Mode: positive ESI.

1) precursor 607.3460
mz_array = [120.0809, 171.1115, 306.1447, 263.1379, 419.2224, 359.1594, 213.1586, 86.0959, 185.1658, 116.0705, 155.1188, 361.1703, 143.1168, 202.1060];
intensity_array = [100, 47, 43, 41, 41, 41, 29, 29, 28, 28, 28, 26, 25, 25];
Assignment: Ion C29H47N6O8+, likely [M+H]+ of C29H46N6O8; structure open. This scan alone may not settle the call. Eluted at 3.8 min.
Annotated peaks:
86.0959 C5H12N+
116.0705 C5H10NO2+
120.0809 C8H10N+
143.1168 C7H15N2O+
155.1188 C8H15N2O+
171.1115 C8H15N2O2+
185.1658 C10H21N2O+
213.1586 C11H21N2O2+
263.1379 C14H19N2O3+
359.1594 C19H23N2O5+

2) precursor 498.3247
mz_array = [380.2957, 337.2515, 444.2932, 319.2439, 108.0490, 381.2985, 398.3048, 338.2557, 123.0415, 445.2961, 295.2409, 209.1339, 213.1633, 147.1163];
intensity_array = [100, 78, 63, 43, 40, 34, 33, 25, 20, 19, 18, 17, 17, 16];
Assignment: [M+H]+ of C27H47NO5S, probably CC(CCC(=O)NCCS(C)=O)C1CCC2C3C(O)CC4CC(O)CCC4(C)C3CC(O)C12C. Likely class: Steroids and steroid derivatives. Eluted at 4.8 min.
Chance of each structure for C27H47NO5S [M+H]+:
CC(CCC(=O)NCCS(C)=O)C1CCC2C3C(O)CC4CC(O)CCC4(C)C3CC(O)C12C, p=70%
other, p=30%
Annotated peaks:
108.0490 C3H10NOS+
147.1163 C11H15+
213.1633 C16H21+
444.2932 C27H42NO2S+ loss of 3 H2O

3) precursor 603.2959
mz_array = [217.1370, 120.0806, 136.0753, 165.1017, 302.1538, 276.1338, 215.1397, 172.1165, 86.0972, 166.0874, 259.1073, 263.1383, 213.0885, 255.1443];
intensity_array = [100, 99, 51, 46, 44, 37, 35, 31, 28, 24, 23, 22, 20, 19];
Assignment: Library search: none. Formula: undetermined. Small ions: 86.0972 C5H12N+. Eluted at 3.7 min.

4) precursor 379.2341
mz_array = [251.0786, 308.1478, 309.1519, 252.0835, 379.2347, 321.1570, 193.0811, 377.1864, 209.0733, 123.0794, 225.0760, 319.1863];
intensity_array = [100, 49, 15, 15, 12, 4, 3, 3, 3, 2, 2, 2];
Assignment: Tentatively 1,4-bis(pentylamino)anthracene-9,10-dione, CCCCCNc1ccc(NCCCCC)c2c1C(=O)c1ccccc1C2=O (C24H30N2O2, [M+H]+). Likely class: Anthracenes. Eluted at 8.9 min.
Chance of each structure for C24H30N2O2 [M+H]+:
1,4-bis(pentylamino)anthracene-9,10-dione, CCCCCNc1ccc(NCCCCC)c2c1C(=O)c1ccccc1C2=O, p=50%
1,4-bis(3-methylbutylamino)anthracene-9,10-dione, CC(C)CCNc1ccc(NCCC(C)C)c2c1C(=O)c1ccccc1C2=O, p=10%
other, p=40%
Annotated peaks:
251.0786 C15H11N2O2+ loss of C9H20
321.1570 C20H21N2O2+ loss of C4H10
379.2347 C24H31N2O2+ (precursor)

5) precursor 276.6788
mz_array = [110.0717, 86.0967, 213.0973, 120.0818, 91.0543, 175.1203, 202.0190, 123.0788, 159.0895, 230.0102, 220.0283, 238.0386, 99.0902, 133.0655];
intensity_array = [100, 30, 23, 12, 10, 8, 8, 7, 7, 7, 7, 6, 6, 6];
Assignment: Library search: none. Formula: undetermined. Eluted at 2.8 min.

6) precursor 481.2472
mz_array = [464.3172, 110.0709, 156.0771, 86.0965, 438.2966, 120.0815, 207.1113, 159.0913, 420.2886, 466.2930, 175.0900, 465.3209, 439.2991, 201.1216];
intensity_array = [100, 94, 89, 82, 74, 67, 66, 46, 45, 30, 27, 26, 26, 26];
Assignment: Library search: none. Formula: undetermined. Small ions: 86.0965 C5H12N+. Eluted at 3.9 min.

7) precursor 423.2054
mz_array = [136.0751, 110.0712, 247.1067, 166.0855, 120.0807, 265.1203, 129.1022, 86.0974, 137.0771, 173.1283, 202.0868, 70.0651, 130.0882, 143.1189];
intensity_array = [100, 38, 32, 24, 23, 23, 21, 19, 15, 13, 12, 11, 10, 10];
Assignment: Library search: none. Formula: undetermined. Small ions: 143.1189 C7H15N2O+, 86.0974 C5H12N+, 70.0651 C4H8N+. Eluted at 3.0 min.

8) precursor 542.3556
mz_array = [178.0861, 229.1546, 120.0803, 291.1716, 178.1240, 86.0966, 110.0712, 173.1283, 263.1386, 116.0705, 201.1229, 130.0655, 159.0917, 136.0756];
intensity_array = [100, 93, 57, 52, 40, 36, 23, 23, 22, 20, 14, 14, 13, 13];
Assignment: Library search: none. Formula candidates: C31H48N3O5+ 0.13. Small ions: 116.0705 C5H10NO2+, 86.0966 C5H12N+. Eluted at 4.1 min.

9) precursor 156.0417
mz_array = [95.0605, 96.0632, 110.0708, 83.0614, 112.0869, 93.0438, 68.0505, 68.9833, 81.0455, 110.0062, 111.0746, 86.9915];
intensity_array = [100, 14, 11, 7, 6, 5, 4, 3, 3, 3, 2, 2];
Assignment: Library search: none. Formula: undetermined. Eluted at 0.3 min.

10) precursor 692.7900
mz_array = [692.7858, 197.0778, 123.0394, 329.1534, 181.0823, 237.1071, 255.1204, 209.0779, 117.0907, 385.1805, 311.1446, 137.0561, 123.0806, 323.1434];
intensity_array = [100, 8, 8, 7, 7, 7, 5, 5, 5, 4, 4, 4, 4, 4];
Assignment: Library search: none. Formula: undetermined. Eluted at 9.6 min.

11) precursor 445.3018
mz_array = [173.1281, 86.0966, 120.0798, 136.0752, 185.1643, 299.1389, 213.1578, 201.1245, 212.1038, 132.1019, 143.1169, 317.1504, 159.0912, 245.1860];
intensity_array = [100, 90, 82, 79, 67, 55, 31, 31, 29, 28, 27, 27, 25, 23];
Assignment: Ion C21H41N4O6+, likely [M+H]+ of C21H40N4O6; structure open. This scan alone may not settle the call. Eluted at 3.8 min.
Annotated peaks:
86.0966 C5H12N+
120.0798 C8H10N+
132.1019 C6H14NO2+
136.0752 C8H10NO+
143.1169 C7H15N2O+
159.0912 C10H11N2+
173.1281 C8H17N2O2+
185.1643 C10H21N2O+
213.1578 C11H21N2O2+
245.1860 C12H25N2O3+

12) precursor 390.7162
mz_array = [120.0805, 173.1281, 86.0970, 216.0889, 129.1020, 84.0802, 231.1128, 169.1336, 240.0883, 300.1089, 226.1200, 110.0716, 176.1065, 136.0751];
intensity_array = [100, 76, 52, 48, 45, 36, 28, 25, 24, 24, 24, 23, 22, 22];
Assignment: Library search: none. Formula: undetermined. Small ions: 86.0970 C5H12N+, 84.0802 C5H10N+. Eluted at 3.0 min.

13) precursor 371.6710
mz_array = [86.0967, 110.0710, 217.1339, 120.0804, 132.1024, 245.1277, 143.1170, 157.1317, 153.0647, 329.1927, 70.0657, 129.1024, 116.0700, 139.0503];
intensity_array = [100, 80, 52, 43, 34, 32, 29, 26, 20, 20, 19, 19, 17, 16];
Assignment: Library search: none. Formula: undetermined. Small ions: 116.0700 C5H10NO2+, 86.0967 C5H12N+, 70.0657 C4H8N+. Eluted at 3.4 min.

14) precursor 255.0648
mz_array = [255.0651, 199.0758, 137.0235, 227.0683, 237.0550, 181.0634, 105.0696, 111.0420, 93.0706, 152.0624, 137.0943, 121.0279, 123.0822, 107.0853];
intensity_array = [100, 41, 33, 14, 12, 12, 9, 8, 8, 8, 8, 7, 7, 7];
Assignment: Likely Hispidol, O=C1C(=Cc2ccc(O)cc2)Oc2cc(O)ccc21 or a close isomer (C15H10O4, [M+H]+). Eluted at 4.1 min.
Chance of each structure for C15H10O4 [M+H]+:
Hispidol, O=C1C(=Cc2ccc(O)cc2)Oc2cc(O)ccc21, p=48%
Daidzein, O=c1c(-c2ccc(O)cc2)coc2cc(O)ccc12, p=14%
other, p=38%
Annotated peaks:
121.0279 C7H5O2+ loss of C8H6O2
137.0235 C7H5O3+ loss of C8H6O
181.0634 C13H9O+ loss of C2H2O3
199.0758 C13H11O2+ loss of C2O2
227.0683 C14H11O3+ loss of CO
237.0550 C15H9O3+ loss of H2O
255.0651 C15H11O4+ (precursor)

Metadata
Organism: Mus musculus
Acquired on: maXis
Preparation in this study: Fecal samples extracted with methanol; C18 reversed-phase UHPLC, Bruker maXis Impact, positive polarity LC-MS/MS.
This injection: material: feces; method: C18 RP-UHPLC, positive mode, maXis Impact; extract: methanol
Data set: SEED Mouse Fecal
MassIVE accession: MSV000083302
